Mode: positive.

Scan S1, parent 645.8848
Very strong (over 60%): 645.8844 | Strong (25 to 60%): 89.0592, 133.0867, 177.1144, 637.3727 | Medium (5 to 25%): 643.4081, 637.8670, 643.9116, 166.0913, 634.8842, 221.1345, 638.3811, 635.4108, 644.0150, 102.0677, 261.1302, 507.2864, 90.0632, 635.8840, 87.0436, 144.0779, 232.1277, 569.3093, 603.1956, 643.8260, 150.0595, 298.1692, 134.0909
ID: Small ions: 133.0867 C6H13O3+, 87.0436 C4H7O2+. Possible markers: 133.0867 (polyethylene glycol unit). Formula: undetermined. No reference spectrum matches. RT = 215 s

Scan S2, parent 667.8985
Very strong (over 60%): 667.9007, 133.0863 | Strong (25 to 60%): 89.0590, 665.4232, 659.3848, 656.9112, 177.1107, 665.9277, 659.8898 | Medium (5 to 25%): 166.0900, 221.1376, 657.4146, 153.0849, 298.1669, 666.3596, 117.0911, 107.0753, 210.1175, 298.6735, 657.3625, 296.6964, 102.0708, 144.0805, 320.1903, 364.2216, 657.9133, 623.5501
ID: Small ions: 144.0805 C10H10N+, 133.0863 C6H13O3+, 117.0911 C6H13O2+. Possible markers: 133.0863 (polyethylene glycol unit). Formula: undetermined. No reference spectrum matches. RT = 217 s

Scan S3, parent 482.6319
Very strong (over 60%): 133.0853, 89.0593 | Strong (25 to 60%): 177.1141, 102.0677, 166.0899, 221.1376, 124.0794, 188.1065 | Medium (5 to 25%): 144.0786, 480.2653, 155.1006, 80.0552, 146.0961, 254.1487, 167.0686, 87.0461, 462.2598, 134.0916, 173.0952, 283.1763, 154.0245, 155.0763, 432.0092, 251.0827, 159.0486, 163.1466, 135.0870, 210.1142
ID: Small ions: 146.0961 C10H12N+, 89.0593 C4H9O2+. Possible markers: 89.0593 (polyethylene glycol unit). Formula: undetermined. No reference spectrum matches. RT = 222 s

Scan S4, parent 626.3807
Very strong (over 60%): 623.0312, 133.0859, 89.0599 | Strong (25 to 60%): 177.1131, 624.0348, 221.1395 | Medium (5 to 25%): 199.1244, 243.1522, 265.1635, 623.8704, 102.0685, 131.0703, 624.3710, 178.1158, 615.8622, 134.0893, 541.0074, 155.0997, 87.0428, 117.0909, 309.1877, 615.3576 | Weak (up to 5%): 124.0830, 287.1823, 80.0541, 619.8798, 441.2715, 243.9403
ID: Small ions: 133.0859 C6H13O3+, 131.0703 C6H11O3+, 117.0909 C6H13O2+, 89.0599 C4H9O2+. Possible markers: 133.0859 (polyethylene glycol unit), 89.0599 (polyethylene glycol unit). Formula: undetermined. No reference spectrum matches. RT = 215 s

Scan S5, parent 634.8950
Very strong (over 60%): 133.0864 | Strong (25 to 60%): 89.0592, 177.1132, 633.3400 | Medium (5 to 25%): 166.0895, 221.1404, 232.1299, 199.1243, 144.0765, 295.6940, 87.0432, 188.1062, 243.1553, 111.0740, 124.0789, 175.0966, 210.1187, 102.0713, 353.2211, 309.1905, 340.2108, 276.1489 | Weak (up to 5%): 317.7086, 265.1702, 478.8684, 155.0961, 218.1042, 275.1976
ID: Small ions: 144.0765 C5H10N3O2+, 133.0864 C6H13O3+. Possible markers: 133.0864 (polyethylene glycol unit). Formula: undetermined. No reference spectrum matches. RT = 215 s

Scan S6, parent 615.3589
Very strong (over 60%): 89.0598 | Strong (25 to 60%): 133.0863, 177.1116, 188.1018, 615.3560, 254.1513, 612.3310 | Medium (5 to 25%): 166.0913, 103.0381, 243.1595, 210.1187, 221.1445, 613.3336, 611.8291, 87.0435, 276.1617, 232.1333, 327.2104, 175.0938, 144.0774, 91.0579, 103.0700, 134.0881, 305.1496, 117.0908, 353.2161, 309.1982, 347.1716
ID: Best ion formula, uncertain: C28H55O14+. Another ion of the same compound would help confirm this. RT = 215 s.
Peaks: 87.0435 C4H7O2+ | 89.0598 C4H9O2+ | 103.0381 C4H7O3+ | 117.0908 C6H13O2+ | 133.0863 C6H13O3+ | 177.1116 C8H17O4+ | 243.1595 C13H23O4+ | 254.1513 C14H22O4+• | 327.2104 C25H27+ | 615.3560 C28H55O14+ (precursor)

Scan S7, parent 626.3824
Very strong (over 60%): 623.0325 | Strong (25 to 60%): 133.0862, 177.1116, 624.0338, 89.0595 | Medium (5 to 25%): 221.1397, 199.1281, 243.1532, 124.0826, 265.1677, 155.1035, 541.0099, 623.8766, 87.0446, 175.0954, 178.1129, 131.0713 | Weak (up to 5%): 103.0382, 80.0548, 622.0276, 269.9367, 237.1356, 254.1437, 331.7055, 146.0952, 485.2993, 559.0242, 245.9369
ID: Small ions: 133.0862 C6H13O3+, 89.0595 C4H9O2+, 87.0446 C4H7O2+. Possible markers: 133.0862 (polyethylene glycol unit), 89.0595 (polyethylene glycol unit). Formula: undetermined. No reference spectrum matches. RT = 216 s

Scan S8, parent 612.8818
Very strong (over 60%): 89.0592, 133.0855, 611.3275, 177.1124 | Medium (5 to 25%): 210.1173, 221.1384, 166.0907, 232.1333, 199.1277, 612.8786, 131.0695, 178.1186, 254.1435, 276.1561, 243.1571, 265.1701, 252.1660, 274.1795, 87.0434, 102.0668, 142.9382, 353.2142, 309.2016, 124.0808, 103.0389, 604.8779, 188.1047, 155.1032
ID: Small ions: 103.0389 C4H7O3+, 102.0668 C3H8N3O+. Formula: undetermined. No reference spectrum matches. RT = 214 s

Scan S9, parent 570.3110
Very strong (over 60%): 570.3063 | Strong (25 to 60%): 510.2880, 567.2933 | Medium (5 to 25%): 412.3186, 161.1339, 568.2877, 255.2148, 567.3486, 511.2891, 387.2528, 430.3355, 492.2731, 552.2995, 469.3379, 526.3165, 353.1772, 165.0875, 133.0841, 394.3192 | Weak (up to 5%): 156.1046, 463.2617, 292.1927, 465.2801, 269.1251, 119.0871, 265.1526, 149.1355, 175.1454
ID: Precursor loses H2O to 552.2995. Formula: undetermined. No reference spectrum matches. RT = 222 s

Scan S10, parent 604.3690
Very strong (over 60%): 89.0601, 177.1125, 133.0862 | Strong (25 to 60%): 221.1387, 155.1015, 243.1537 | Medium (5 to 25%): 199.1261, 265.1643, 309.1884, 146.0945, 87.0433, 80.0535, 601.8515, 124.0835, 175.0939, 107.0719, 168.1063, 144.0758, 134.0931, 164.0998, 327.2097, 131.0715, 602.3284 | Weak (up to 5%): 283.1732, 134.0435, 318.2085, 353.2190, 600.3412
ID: Best ion formula, uncertain: C30H54NO11+. A better scan would help confirm this. RT = 214 s.
Peaks: 87.0433 C4H7O2+ | 89.0601 C4H9O2+ | 133.0862 C6H13O3+ | 177.1125 C8H17O4+ | 221.1387 C10H21O5+ | 265.1643 C12H25O6+

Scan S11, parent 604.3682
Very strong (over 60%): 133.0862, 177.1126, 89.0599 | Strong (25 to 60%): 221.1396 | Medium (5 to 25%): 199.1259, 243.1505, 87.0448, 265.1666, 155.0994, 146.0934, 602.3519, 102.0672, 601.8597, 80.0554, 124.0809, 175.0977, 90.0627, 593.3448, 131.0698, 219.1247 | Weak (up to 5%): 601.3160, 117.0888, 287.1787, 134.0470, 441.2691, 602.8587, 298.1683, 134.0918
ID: Best ion formula, uncertain: C30H54NO11+. A better scan would help confirm this. RT = 214 s.
Peaks: 87.0448 C4H7O2+ | 89.0599 C4H9O2+ | 131.0698 C6H11O3+ | 133.0862 C6H13O3+ | 177.1126 C8H17O4+ | 221.1396 C10H21O5+ | 441.2691 C20H41O10+

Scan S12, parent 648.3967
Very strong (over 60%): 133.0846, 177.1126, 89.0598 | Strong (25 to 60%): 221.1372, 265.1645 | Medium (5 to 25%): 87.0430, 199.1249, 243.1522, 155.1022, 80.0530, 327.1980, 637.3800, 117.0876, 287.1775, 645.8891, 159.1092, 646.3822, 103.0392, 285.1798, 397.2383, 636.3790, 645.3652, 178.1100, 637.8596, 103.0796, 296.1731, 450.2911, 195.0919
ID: Best ion formula, uncertain: C32H58NO12+. A better scan would help confirm this. RT = 218 s

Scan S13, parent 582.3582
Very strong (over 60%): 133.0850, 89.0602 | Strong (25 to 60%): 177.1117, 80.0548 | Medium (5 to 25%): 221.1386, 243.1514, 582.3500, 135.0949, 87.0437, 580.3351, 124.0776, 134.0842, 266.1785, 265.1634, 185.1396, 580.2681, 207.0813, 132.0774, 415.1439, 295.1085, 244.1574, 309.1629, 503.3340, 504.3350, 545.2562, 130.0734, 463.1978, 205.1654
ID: Small ions: 89.0602 C4H9O2+, 87.0437 C4H7O2+. Possible markers: 89.0602 (polyethylene glycol unit). Formula: undetermined. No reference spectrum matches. RT = 213 s

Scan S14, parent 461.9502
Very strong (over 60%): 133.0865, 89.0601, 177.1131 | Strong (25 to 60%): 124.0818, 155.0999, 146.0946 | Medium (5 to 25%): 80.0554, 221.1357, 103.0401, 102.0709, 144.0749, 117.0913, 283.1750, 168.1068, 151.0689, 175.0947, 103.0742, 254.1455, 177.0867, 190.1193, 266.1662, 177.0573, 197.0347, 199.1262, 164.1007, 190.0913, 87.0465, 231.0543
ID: Small ions: 133.0865 C6H13O3+, 117.0913 C6H13O2+, 89.0601 C4H9O2+. Possible markers: 133.0865 (polyethylene glycol unit), 89.0601 (polyethylene glycol unit). Formula: undetermined. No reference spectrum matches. RT = 221 s

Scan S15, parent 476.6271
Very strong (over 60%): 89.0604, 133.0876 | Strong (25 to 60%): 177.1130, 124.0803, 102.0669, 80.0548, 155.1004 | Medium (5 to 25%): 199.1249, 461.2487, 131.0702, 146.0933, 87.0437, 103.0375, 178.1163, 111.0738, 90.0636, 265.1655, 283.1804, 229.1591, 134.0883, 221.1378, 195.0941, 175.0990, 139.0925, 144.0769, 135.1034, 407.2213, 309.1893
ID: Small ions: 144.0769 C5H10N3O2+, 131.0702 C6H11O3+, 87.0437 C4H7O2+. Formula: undetermined. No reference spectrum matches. RT = 222 s

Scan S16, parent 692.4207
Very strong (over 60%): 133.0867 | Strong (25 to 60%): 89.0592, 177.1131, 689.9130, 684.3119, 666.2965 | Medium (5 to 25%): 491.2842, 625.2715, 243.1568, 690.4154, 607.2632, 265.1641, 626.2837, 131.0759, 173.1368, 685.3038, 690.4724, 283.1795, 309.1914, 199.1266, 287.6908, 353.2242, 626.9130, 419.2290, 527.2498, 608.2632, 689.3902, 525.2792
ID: Best ion formula, uncertain: C34H62NO13+. A better scan would help confirm this. RT = 221 s.
Peaks: 89.0592 C4H9O2+ | 133.0867 C6H13O3+ | 177.1131 C8H17O4+ | 265.1641 C12H25O6+ | 309.1914 C14H29O7+ | 419.2290 C20H35O9+ | 491.2842 C24H43O10+

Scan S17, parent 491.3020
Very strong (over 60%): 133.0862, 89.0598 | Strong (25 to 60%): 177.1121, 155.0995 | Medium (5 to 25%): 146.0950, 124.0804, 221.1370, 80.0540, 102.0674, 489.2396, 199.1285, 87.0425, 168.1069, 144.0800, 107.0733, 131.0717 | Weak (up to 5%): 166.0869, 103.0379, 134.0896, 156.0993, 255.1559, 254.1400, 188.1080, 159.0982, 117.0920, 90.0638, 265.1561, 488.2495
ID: Best ion formula, uncertain: C28H43O7+. Another ion of the same compound would help confirm this. RT = 223 s

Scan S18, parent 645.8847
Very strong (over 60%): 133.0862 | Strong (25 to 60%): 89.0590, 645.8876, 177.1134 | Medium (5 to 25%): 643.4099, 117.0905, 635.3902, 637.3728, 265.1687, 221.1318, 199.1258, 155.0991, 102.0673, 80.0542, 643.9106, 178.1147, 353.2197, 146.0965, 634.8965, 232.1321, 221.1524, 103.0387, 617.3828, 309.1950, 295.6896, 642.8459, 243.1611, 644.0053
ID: Small ions: 146.0965 C10H12N+, 133.0862 C6H13O3+, 103.0387 C4H7O3+. Possible markers: 133.0862 (polyethylene glycol unit). Formula: undetermined. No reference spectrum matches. RT = 216 s

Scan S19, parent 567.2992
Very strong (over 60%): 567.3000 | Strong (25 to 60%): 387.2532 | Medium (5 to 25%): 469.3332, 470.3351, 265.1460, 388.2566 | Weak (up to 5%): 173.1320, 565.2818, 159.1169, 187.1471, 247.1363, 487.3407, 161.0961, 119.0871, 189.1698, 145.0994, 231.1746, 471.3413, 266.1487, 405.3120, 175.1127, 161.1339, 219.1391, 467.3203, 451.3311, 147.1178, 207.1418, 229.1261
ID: Best ion formula, uncertain: C30H47O8S+. A better scan would help confirm this. RT = 214 s.
Candidates for C30H46O8S [M+H]+, with the chance of each: CC1(C(=O)O)CC(O)C2(C)CCC3(C)C(=CC(=O)C4C5(C)CCC(OS(=O)(=O)O)C(C)(C)C5CCC43C)C2C1: 0.10 | CC1(C(=O)O)CCC2(C)C(O)CC3(C)C(=CC(=O)C4C5(C)CCC(OS(=O)(=O)O)C(C)(C)C5CCC43C)C2C1: 0.07 | CC(=O)OC1CC2C(CCC3CC(OS(C)(=O)=O)CCC32C)C2CC3OC4(OCC(C)CC4=O)C(C)C3C12C: 0.05 | something else: 0.78
Peaks: 147.1178 C11H15+ | 159.1169 C12H15+ | 161.0961 C11H13O+ | 173.1320 C13H17+ | 175.1127 C12H15O+ | 207.1418 C10H23O2S+ | 219.1391 C14H19O2+ | 229.1261 C12H21O2S+ | 231.1746 C16H23O+ | 247.1363 C12H23O3S+ | 387.2532 C24H35O4+ | 467.3203 C27H47O4S+ loss of C3O4 | 469.3332 C30H45O4+ loss of H2O4S | 487.3407 C30H47O5+ loss of SO3 | 567.3000 C30H47O8S+ (precursor)

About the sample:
Organism: Homo sapiens
MS platform: maXis impact HD
Study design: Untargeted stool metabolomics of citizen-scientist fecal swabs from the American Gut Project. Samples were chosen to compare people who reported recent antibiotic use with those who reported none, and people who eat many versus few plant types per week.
Material: stool (fecal swab)
Extract: 90% ethanol-water
Method: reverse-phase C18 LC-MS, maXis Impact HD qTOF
Data set: American Gut Phase 1 - Metabolomics
Keywords: human, stool, fecal, metabolome
